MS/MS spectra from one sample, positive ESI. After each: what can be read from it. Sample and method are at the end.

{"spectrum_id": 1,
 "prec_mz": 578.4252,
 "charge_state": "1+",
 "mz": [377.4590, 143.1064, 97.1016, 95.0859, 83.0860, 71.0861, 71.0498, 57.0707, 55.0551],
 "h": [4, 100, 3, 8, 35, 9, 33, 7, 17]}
Low-mass fragments fit 83.0860 C6H11+, 71.0498 C4H7O+, 55.0551 C4H7+. Formula candidates: C30H60NO9+ 0.35. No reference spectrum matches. RT 6.4 min.

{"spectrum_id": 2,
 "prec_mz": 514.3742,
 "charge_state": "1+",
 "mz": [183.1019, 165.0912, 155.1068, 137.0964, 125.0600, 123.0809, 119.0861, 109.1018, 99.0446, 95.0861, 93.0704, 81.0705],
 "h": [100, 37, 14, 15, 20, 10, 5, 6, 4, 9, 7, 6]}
Peaks explained: 183.1019 C10H15O3+, 165.0912 C10H13O2+, 137.0964 C9H13O+, 125.0600 C7H9O2+. Likely formula C28H48O7 ([M+NH4]+, ion C28H52NO7+). RT 6.0 min.

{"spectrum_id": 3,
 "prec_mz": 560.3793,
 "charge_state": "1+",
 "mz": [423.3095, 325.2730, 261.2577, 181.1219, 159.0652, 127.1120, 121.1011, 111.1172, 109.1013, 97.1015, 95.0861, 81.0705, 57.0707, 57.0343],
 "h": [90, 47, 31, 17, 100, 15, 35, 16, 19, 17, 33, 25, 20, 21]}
Low-mass fragments fit 95.0861 C7H11+, 81.0705 C6H9+, 57.0343 C3H5O+. Formula candidates: C29H54NO9+ 0.50. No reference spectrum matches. RT 6.2 min.

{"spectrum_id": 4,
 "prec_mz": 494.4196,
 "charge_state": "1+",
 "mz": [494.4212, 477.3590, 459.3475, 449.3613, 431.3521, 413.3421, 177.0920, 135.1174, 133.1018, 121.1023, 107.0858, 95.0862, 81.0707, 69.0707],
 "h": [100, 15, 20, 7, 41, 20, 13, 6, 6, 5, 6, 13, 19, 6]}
Neutral losses: C2H7N to 449.3613. Low-mass fragments fit 95.0862 C7H11+, 81.0707 C6H9+, 69.0707 C5H9+. Formula: undetermined. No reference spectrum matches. RT 6.3 min.

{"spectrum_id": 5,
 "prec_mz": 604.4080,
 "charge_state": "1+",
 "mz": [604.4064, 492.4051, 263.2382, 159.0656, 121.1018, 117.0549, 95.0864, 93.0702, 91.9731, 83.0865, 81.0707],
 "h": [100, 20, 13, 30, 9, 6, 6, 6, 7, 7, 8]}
Low-mass fragments fit 95.0864 C7H11+, 83.0865 C6H11+, 81.0707 C6H9+. Formula candidates: C31H58NO10+ 0.33. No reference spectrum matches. RT 6.2 min.

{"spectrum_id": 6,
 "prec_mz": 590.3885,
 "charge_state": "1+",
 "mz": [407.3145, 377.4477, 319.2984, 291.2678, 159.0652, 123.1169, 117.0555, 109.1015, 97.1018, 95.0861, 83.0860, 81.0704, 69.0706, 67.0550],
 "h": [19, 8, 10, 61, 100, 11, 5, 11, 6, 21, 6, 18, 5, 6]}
Low-mass fragments fit 123.1169 C9H15+, 95.0861 C7H11+, 81.0704 C6H9+. Formula candidates: C30H56NO10+ 0.34. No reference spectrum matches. RT 6.5 min.

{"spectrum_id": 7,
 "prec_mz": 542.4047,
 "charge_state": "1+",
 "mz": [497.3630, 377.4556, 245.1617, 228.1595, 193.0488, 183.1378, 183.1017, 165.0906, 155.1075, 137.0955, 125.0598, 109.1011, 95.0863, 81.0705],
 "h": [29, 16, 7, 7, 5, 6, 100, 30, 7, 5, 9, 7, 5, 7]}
Low-mass fragments fit 155.1075 C9H15O2+, 109.1011 C8H13+, 81.0705 C6H9+. Formula: undetermined. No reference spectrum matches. RT 5.9 min.

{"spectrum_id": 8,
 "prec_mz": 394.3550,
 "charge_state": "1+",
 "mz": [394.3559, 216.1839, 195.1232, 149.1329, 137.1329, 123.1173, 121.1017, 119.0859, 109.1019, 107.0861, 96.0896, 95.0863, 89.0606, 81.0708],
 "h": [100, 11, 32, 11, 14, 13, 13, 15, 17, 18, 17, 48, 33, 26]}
Likely formula C21H44O5 ([M+NH4]+, ion C21H48NO5+). Class: Organooxygen compounds. This scan alone may not settle the call. RT 5.7 min.
Ranked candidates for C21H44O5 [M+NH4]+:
- 10% 2-[2-[2-(2-tridecoxyethoxy)ethoxy]ethoxy]ethanol, CCCCCCCCCCCCCOCCOCCOCCOCCO
- 5% 2-[2-[2-(2-tridecan-7-yloxyethoxy)ethoxy]ethoxy]ethanol, CCCCCCC(CCCCCC)OCCOCCOCCOCCO
- 4% CCCCCCCCCCCC(C)OCCOCCOCCOCCO (in silico)
- 81% something else

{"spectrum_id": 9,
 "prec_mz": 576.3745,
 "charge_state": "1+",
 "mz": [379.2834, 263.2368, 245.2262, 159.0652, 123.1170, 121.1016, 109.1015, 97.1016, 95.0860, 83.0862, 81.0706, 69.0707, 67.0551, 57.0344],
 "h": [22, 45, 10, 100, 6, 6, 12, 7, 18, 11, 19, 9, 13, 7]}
Peaks explained: 379.2834 C23H39O4+, 263.2368 C18H31O+, 159.0652 C7H11O4+, 95.0860 C7H11+, 81.0706 C6H9+, 67.0551 C5H7+. Tentatively 2,3-diacetyloxypropyl 9,10-diacetyloxyoctadecanoate, CCCCCCCCC(OC(C)=O)C(CCCCCCCC(=O)OCC(COC(C)=O)OC(C)=O)OC(C)=O or a related isomer (C29H50O10, [M+NH4]+). RT 6.3 min.
Ranked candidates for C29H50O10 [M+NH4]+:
- 11% 2,3-diacetyloxypropyl 9,10-diacetyloxyoctadecanoate, CCCCCCCCC(OC(C)=O)C(CCCCCCCC(=O)OCC(COC(C)=O)OC(C)=O)OC(C)=O
- 3% 1,3-diacetyloxypropan-2-yl 9,10-diacetyloxyoctadecanoate, CCCCCCCCC(OC(C)=O)C(CCCCCCCC(=O)OC(COC(C)=O)COC(C)=O)OC(C)=O
- 86% something else

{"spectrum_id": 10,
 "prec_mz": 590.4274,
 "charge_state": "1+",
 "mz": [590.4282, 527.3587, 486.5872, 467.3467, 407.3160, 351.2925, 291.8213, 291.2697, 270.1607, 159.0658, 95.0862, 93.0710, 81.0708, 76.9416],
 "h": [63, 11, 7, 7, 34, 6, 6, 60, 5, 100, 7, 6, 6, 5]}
Low-mass fragments fit 95.0862 C7H11+, 93.0710 C7H9+, 81.0708 C6H9+. Formula: undetermined. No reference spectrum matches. RT 6.1 min.

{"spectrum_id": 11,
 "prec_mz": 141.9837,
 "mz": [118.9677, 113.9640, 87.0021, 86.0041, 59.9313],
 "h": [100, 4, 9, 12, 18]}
Likely inorganic or metal-containing ion. RT 6.4 min.

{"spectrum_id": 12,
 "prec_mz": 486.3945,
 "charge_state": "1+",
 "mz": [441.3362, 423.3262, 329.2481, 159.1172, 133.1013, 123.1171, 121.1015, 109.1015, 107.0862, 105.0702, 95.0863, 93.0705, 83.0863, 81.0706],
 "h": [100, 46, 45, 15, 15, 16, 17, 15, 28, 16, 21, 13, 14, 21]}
Neutral losses: C2H7N to 441.3362. Fragments: 441.3362 C29H45O3+, 423.3262 C29H43O2+, 329.2481 C22H33O2+, 107.0862 C8H11+. Ion formula probably C31H52NO3+. RT 6.2 min.

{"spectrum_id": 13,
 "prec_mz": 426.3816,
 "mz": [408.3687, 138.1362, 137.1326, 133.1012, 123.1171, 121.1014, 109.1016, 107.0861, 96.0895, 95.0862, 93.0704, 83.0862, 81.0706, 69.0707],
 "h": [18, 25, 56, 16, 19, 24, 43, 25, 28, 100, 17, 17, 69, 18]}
Low-mass fragments fit 137.1326 C10H17+, 95.0862 C7H11+, 81.0706 C6H9+. Formula: undetermined. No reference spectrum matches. RT 6.4 min.

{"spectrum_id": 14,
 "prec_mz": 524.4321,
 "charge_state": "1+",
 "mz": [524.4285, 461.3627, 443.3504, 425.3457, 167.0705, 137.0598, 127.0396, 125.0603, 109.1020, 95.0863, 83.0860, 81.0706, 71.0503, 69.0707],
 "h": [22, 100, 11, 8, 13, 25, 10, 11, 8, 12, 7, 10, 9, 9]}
Fragment formulas: 461.3627 C29H49O4+, 443.3504 C29H47O3+, 167.0705 C9H11O3+, 137.0598 C8H9O2+, 125.0603 C7H9O2+, 95.0863 C7H11+. Ion formula probably C31H58NO5+. RT 6.1 min.

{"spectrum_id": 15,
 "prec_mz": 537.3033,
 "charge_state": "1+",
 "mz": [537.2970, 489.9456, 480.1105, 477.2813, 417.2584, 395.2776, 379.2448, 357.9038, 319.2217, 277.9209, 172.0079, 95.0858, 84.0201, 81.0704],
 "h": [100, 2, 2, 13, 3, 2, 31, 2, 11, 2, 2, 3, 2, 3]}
Neutral losses: C2H4O2 to 477.2813. Low-mass fragments fit 95.0858 C7H11+, 81.0704 C6H9+. Formula: undetermined. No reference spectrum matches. RT 5.8 min.

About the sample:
Sample origin: Cerbera manghas
MS platform: Q Exactive
Material: leaves
Extract: ethyl acetate (100%)
Method: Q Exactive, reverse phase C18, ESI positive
Data set: sdiv ecometabolomics toydataset
MassIVE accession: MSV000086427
